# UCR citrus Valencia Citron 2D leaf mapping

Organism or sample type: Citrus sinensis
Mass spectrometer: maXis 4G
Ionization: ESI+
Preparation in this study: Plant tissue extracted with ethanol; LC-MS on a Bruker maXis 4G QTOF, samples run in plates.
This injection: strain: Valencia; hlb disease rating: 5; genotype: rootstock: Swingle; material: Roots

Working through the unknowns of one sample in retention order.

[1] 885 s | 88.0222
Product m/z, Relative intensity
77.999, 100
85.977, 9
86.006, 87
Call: The ion is C3H6NS+. This scan alone may not settle the call.

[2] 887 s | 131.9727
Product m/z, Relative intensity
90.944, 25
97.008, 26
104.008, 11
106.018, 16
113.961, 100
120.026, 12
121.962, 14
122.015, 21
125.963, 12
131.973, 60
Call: Reads as iron adduct ion (FeC2H6NO2+). This scan alone may not settle the call. (p = 0.95)

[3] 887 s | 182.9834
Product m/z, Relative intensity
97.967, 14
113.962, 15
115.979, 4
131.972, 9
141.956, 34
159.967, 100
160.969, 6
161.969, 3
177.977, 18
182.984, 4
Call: Reads as inorganic or metal-containing ion. (p = 0.80)
